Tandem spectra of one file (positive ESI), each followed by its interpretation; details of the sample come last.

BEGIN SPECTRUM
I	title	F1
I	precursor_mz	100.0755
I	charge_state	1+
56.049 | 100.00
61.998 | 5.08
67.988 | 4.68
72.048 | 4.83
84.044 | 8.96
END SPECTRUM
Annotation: Composition C5H10NO+; not identified further. Estimated probability 1.00. tR 850 s. Energy setting: 50.
Annotated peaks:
  56.049 C3H6N+
  84.044 C4H6NO+
Chance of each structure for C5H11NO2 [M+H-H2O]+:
  5-aminopentanoate, NCCCCC(=O)O 0.30
  not listed 0.70

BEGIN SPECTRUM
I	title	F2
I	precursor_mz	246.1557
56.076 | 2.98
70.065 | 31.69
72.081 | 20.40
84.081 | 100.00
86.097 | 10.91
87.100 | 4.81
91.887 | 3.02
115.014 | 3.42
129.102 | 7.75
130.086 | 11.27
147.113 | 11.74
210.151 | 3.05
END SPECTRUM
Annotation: Ion C9H20N5O3+, likely [M+H]+ of C9H19N5O3; structure open. Estimated probability 0.89. The spectrum may be mixed. tR 850 s. Energy setting: 50.
Annotated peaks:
  70.065 C4H8N+
  72.081 C4H10N+
  84.081 C5H10N+
  86.097 C5H12N+
  129.102 C6H13N2O+
  130.086 C6H12NO2+
  147.113 C6H15N2O2+

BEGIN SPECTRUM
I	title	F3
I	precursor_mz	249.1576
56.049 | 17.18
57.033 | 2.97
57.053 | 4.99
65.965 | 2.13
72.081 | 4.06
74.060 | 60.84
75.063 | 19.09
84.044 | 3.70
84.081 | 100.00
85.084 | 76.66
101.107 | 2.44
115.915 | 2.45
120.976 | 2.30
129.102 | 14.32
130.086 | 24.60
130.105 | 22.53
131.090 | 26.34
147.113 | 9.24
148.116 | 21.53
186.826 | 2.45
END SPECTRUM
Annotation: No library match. Formula: undetermined. Small ions: 147.113 C6H15N2O2+, 130.086 C6H12NO2+, 129.102 C6H13N2O+, 84.081 C5H10N+, 74.060 C3H8NO+, 56.049 C3H6N+. Often a marker: 84.081 (lysine or pipecolate immonium); isomers are possible. The spectrum may be mixed. tR 850 s. Energy setting: 50.

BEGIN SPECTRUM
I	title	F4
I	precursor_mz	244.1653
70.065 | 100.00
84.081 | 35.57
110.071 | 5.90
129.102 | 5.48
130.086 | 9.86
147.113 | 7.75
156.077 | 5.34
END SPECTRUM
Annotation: [M+H]+ of C11H21N3O3; a weak lead is Lysylproline, NCCCCC(N)C(=O)N1CCCC1C(=O)O or something close to it. Likely class: Carboxylic acids and derivatives. Estimated probability 0.50. tR 851 s. Energy setting: 50.
Annotated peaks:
  70.065 C4H8N+
  84.081 C5H10N+
  110.071 C5H8N3+
  129.102 C6H13N2O+
  130.086 C6H12NO2+
  147.113 C6H15N2O2+
  156.077 C6H10N3O2+
Chance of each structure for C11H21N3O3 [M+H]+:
  Lysylproline, NCCCCC(N)C(=O)N1CCCC1C(=O)O 0.17
  prolyllysine, NCCCCC(NC(=O)C1CCCN1)C(=O)O 0.14
  not listed 0.69

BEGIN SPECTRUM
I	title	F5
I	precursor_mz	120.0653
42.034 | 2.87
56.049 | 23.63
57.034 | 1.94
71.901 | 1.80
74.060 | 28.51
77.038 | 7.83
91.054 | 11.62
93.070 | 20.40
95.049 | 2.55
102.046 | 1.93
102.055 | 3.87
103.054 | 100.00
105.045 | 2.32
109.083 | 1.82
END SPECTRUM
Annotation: Composition C4H10NO3+; not identified further. The spectrum may be mixed. tR 851 s. Energy setting: 50.

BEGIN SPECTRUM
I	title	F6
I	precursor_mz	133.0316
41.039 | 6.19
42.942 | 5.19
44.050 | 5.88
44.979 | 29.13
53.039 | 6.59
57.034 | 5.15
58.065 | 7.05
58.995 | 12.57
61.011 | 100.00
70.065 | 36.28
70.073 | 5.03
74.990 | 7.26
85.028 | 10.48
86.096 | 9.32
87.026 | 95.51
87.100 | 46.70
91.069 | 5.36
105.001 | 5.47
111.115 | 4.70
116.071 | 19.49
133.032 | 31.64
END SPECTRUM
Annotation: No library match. Formula: undetermined. Mass differences fit CH2O2 to 87.026. Small ions: 85.028 C4H5O2+, 57.034 C3H5O+, 53.039 C4H5+, 41.039 C3H5+. The spectrum may be mixed. tR 851 s. Energy setting: 50.

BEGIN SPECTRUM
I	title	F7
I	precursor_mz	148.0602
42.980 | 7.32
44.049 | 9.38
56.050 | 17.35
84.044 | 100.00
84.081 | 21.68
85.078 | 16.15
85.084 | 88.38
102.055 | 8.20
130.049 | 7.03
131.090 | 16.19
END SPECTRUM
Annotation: Composition C5H10NO4+; not identified further. May be an in-source fragment. The spectrum may be mixed. tR 851 s. Energy setting: 50.

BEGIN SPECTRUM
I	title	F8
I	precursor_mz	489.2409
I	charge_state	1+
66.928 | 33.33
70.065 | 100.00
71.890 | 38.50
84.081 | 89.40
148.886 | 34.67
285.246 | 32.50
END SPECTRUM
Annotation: Ion C18H33N8O8+, likely [M+H]+ of C18H32N8O8; structure open. A better scan would help confirm this. Estimated probability 0.70. tR 852 s. Energy setting: 50.
Annotated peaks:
  70.065 C4H8N+
  84.081 C5H10N+

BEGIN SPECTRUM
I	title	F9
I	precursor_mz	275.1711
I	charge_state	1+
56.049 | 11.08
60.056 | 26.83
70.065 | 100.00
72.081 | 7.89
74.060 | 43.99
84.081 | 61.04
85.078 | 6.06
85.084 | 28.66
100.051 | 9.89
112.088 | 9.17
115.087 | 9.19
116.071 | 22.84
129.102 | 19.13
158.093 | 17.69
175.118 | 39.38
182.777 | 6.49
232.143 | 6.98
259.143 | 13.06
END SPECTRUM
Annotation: Ion C11H23N4O4+, likely [M+H]+ of C11H22N4O4; structure open. Estimated probability 0.84. tR 852 s. Energy setting: 50.
Annotated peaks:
  56.049 C3H6N+
  70.065 C4H8N+
  72.081 C4H10N+
  74.060 C3H8NO+
  84.081 C5H10N+
  100.051 C3H6N3O+
  115.087 C5H11N2O+
  116.071 C5H10NO2+
  129.102 C6H13N2O+
  158.093 C6H12N3O2+
  175.118 C6H15N4O2+

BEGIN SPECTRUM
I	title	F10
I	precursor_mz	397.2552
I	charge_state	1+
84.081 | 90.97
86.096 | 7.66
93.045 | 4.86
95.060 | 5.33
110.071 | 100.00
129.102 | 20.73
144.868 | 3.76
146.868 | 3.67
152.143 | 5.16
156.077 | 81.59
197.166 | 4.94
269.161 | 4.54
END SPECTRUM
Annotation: [M+H]+ of C18H32N6O4; a weak lead is CC(C)CC(NC(=O)C(Cc1cnc[nH]1)NC(=O)C(N)CCCCN)C(=O)O or something close to it. Estimated probability 0.52. tR 852 s. Energy setting: 50.
Annotated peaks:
  84.081 C5H10N+
  86.096 C5H12N+
  93.045 C5H5N2+
  95.060 C5H7N2+
  110.071 C5H8N3+
  129.102 C6H13N2O+
  152.143 C10H18N+
  156.077 C6H10N3O2+
  197.166 C11H21N2O+

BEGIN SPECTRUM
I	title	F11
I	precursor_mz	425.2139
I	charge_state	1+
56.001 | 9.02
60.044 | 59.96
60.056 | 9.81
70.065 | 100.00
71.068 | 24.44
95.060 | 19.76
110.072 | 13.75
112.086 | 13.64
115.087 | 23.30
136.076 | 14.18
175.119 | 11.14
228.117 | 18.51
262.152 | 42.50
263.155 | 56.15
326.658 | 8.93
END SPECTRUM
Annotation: [M+H]+ of C18H28N6O6; a weak lead is Ser-Arg-Tyr, NC(N)=NCCCC(NC(=O)C(N)CO)C(=O)NC(Cc1ccc(O)cc1)C(=O)O or something close to it. Estimated probability 0.52. tR 852 s. Energy setting: 50.
Annotated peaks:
  60.044 C2H6NO+
  70.065 C4H8N+
  95.060 C5H7N2+
  110.072 C5H8N3+
  112.086 C5H10N3+
  115.087 C5H11N2O+
  136.076 C8H10NO+
  175.119 C6H15N4O2+
  262.152 C9H20N5O4+
Chance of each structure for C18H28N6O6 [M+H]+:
  Ser-Arg-Tyr, NC(N)=NCCCC(NC(=O)C(N)CO)C(=O)NC(Cc1ccc(O)cc1)C(=O)O 0.41
  not listed 0.59

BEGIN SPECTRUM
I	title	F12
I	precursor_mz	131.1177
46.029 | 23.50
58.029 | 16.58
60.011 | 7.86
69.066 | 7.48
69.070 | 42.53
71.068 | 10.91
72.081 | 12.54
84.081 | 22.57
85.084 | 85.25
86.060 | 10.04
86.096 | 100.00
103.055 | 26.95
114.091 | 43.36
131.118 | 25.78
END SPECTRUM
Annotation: Tentatively N-(5-aminopentyl)formamide, NCCCCCNC=O (C6H14N2O, [M+H]+). Estimated probability 0.65. tR 852 s. Energy setting: 50.
Annotated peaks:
  46.029 CH4NO+
  58.029 C2H4NO+
  69.070 C5H9+
  72.081 C4H10N+
  84.081 C5H10N+
  86.060 C4H8NO+
  86.096 C5H12N+
  114.091 C6H12NO+
  131.118 C6H15N2O+ (precursor)
Chance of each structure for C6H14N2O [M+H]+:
  N-(5-aminopentyl)formamide, NCCCCCNC=O 0.65
  not listed 0.35

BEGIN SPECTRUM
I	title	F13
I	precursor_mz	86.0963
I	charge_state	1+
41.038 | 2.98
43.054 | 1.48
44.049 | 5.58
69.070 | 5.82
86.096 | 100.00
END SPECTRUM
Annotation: Ion C5H12N+, likely [M+H]+ of C5H11N; structure open. Estimated probability 0.74. tR 853 s. Energy setting: 50.
Annotated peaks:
  41.038 C3H5+
  43.054 C3H7+
  44.049 C2H6N+
  69.070 C5H9+
  86.096 C5H12N+ (precursor)
Chance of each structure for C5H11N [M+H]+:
  pentan-2-imine, CCCC(C)=N 0.14
  2-methylbutan-1-imine, CCC(C)C=N 0.03
  not listed 0.83

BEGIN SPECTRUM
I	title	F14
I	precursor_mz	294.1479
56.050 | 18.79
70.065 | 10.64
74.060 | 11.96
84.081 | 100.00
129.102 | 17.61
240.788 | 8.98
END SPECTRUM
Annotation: Ion C11H24N3O4S+, likely [M+H]+ of C11H23N3O4S; structure open. A better scan would help confirm this. Estimated probability 0.93. tR 853 s. Energy setting: 50.
Annotated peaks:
  56.050 C3H6N+
  70.065 C4H8N+
  74.060 C3H8NO+
  84.081 C5H10N+
  129.102 C6H13N2O+
Chance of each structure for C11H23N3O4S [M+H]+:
  2-(2,6-diaminohexanoylamino)-4-methylsulfinylbutanoic acid, CS(=O)CCC(NC(=O)C(N)CCCCN)C(=O)O 0.22
  CS(=O)CCC(N)C(=O)NC(CCCCN)C(=O)O (in silico) 0.05
  not listed 0.73

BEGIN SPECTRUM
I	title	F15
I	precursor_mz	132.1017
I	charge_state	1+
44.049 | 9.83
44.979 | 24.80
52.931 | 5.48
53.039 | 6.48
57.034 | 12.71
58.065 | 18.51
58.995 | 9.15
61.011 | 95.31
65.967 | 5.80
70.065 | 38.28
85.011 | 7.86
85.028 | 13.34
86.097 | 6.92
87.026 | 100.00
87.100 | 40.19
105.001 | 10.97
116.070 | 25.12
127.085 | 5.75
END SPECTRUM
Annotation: Composition C6H14NO2+; not identified further. May be an in-source fragment. Some main peaks are unassigned, so the spectrum may be mixed. tR 853 s. Energy setting: 50.

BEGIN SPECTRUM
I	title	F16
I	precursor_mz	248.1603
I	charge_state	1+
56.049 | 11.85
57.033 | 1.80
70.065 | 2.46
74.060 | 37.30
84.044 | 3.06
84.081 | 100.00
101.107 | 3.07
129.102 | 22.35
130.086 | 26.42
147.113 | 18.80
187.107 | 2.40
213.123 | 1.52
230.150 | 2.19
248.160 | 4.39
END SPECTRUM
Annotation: Likely Thr-Lys, CC(O)C(N)C(=O)NC(CCCCN)C(=O)O or a close isomer (C10H21N3O4, [M+H]+). Estimated probability 0.73. tR 854 s. Energy setting: 50.
Annotated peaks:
  56.049 C3H6N+
  74.060 C3H8NO+
  84.081 C5H10N+
  129.102 C6H13N2O+
  130.086 C6H12NO2+
  147.113 C6H15N2O2+
  248.160 C10H22N3O4+ (precursor)
Chance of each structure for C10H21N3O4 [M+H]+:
  Thr-Lys, CC(O)C(N)C(=O)NC(CCCCN)C(=O)O 0.73
  not listed 0.27

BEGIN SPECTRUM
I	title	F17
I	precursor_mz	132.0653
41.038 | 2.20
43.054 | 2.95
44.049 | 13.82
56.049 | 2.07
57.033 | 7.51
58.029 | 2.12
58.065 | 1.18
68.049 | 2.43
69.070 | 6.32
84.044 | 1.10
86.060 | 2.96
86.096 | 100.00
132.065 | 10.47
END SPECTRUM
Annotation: Composition C5H10NO3+; not identified further. Some main peaks are unassigned, so the spectrum may be mixed. The spectrum may be mixed. tR 854 s. Energy setting: 50.

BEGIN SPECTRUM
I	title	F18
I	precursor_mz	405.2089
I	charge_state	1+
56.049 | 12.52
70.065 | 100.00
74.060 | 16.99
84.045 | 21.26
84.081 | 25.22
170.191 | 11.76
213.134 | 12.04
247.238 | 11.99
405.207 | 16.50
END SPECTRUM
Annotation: [M+H]+ of C15H28N6O7; a weak lead is Arg-Thr-Glu, CC(O)C(NC(=O)C(N)CCCN=C(N)N)C(=O)NC(CCC(=O)O)C(=O)O or something close to it. A better scan would help confirm this. Estimated probability 0.51. tR 854 s. Energy setting: 50.
Annotated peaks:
  56.049 C3H6N+
  70.065 C4H8N+
  74.060 C3H8NO+
  84.045 C4H6NO+
  84.081 C5H10N+
  213.134 C9H17N4O2+
  405.207 C15H29N6O7+ (precursor)

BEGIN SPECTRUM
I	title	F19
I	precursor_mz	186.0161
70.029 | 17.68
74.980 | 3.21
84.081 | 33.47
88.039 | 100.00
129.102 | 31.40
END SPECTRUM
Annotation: [M+H]+ of C3H8NO6P, probably O-phosphoserine, NC(COP(=O)(O)O)C(=O)O. Estimated probability 0.85. tR 855 s. Energy setting: 50.
Annotated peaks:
  70.029 C3H4NO+
  88.039 C3H6NO2+
Chance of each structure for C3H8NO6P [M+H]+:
  O-phosphoserine, NC(COP(=O)(O)O)C(=O)O 0.85
  not listed 0.15

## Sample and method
Organism: Escherichia coli
MS platform: Thermo Orbitrap Exploris 240
Material: culture supernatant
Time: 4 h
Treatment: untreated growth control
Strain: clinical isolate
Dataset: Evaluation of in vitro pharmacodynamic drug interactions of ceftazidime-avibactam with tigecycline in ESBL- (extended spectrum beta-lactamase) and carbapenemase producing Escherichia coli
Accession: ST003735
